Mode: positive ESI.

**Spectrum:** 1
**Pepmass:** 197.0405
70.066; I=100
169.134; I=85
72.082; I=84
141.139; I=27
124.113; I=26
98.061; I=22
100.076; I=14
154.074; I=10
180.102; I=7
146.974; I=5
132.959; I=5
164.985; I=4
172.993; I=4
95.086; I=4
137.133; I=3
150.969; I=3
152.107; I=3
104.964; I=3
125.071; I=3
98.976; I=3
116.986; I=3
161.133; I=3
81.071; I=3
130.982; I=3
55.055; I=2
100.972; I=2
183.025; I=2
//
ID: Likely inorganic or metal-containing ion. This scan alone may not settle the call. Confidence 0.78. Elutes at 1291 s.

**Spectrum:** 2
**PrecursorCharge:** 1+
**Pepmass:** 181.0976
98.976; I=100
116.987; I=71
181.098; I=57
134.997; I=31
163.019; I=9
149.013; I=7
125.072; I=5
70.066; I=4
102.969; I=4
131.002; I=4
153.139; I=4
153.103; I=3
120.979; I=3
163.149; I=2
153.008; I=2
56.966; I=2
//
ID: Ion formula probably C9H13N2O2+. This spectrum alone may not be enough to confirm it. Much of the strong signal is not assigned to this ion. Elutes at 1292 s.

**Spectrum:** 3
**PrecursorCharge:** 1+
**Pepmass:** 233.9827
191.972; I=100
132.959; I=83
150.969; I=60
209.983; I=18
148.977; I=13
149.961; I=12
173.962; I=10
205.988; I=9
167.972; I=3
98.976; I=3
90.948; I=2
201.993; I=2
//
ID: Likely inorganic or metal-containing ion. Confidence 0.80. Elutes at 1292 s.

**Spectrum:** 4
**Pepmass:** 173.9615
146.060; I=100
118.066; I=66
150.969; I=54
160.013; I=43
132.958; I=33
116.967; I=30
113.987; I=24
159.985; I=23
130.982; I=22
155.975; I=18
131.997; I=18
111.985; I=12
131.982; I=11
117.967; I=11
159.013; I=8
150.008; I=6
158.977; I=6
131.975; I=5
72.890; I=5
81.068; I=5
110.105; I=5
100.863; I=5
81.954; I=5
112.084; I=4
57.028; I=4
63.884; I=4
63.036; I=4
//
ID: Likely inorganic or metal-containing ion. Confidence 0.80. Elutes at 1293 s.

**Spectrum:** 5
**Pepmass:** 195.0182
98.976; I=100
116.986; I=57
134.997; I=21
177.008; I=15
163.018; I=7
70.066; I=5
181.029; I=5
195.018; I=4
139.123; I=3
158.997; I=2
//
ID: Probably not a sample metabolite as such: calcium adduct ion, CaC4H11O6+. Confidence 0.76. Elutes at 1294 s.

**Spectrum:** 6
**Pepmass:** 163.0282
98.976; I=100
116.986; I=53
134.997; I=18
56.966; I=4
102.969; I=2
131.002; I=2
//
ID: Likely inorganic or metal-containing ion. Confidence 0.80. Elutes at 1294 s.

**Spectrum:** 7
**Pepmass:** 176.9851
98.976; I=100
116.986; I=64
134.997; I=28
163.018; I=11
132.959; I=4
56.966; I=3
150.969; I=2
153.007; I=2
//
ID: Likely inorganic or metal-containing ion. Confidence 0.80. Elutes at 1294 s.

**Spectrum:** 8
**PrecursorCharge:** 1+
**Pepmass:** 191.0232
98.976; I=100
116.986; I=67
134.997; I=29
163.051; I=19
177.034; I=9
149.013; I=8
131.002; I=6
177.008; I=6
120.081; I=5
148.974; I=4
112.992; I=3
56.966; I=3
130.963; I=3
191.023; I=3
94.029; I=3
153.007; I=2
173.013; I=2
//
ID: Probably not a sample metabolite as such: calcium adduct ion, CaC5H11O5+. Confidence 0.88. Elutes at 1296 s.

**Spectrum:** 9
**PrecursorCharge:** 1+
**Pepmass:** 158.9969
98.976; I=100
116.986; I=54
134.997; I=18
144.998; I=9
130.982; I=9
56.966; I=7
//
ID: Likely inorganic or metal-containing ion. Confidence 0.80. Elutes at 1296 s.

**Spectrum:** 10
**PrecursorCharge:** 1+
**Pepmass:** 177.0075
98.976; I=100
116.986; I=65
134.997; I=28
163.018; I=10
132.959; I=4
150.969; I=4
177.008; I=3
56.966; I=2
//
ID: Probably not a sample metabolite as such: calcium adduct ion, CaC4H9O5+. Confidence 0.91. Elutes at 1297 s.

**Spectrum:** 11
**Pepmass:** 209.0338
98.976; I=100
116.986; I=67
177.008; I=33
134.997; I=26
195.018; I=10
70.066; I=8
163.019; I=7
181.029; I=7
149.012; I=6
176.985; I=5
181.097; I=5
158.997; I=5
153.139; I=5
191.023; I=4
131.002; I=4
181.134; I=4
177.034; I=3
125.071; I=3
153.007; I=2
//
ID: Probably not a sample metabolite as such: calcium adduct ion, CaC5H13O6+. Confidence 0.86. Elutes at 1298 s.

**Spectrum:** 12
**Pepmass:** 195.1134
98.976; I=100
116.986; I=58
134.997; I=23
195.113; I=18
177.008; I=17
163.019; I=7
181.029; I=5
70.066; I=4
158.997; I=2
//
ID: Ion formula probably C10H15N2O2+. Much of the strong signal is not assigned to this ion. Elutes at 1298 s.

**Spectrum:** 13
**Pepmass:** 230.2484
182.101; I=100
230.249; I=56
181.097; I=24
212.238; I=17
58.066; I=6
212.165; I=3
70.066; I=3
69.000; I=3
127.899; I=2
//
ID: Fragment formulas: 212.238 C14H30N+, 58.066 C3H8N+. Likely formula C14H31NO ([M+H]+, ion C14H32NO+). Much of the strong signal is not assigned to this ion. Elutes at 1299 s.

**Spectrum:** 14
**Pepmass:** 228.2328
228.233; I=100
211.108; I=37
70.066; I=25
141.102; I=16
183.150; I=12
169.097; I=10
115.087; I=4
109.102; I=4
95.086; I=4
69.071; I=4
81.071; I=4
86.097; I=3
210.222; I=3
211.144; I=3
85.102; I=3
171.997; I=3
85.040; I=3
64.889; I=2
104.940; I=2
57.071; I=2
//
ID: Ion formula probably C14H30NO+. Elutes at 1299 s.

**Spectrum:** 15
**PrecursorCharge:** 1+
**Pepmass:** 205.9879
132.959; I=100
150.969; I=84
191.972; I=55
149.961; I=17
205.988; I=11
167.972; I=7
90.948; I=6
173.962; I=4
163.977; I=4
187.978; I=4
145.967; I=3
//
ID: Likely inorganic or metal-containing ion. Confidence 0.80. Elutes at 1299 s.

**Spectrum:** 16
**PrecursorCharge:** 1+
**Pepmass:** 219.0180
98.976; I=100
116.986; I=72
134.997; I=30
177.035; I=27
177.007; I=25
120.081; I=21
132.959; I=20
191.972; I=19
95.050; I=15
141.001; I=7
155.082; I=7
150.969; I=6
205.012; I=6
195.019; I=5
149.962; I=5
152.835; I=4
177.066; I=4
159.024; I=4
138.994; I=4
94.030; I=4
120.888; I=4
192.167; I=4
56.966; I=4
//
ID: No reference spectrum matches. No confident formula. Precursor loses C2H2O to 177.007. Elutes at 1300 s.

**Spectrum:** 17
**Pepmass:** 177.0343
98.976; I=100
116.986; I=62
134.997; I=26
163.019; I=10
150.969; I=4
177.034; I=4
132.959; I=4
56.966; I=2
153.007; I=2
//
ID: Probably not a sample metabolite as such: calcium adduct ion, CaC7H9N2O+. Confidence 0.73. Elutes at 1300 s.

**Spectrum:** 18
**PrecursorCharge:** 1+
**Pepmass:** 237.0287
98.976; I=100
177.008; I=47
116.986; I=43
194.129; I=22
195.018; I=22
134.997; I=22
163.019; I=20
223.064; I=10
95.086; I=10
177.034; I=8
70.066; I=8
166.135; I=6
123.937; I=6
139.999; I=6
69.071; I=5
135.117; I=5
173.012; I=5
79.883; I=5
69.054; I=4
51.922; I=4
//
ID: Probably not a sample metabolite as such: calcium adduct ion, CaC7H12NO4Na+. Confidence 0.77. Elutes at 1301 s.

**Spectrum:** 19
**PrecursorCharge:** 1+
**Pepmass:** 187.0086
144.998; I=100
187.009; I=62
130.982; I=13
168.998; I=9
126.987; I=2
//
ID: Likely inorganic or metal-containing ion. This scan alone may not settle the call. Confidence 0.78. Elutes at 1301 s.

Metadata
Source: Pseudomonas donghuensis
Instrument: Q Exactive
Preparation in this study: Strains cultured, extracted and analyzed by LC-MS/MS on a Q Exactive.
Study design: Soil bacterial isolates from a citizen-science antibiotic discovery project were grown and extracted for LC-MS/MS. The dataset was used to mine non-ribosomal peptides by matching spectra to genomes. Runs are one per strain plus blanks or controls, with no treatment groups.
Strain: HYS
Project: Tiny Earth JGI strains Batch 1
MassIVE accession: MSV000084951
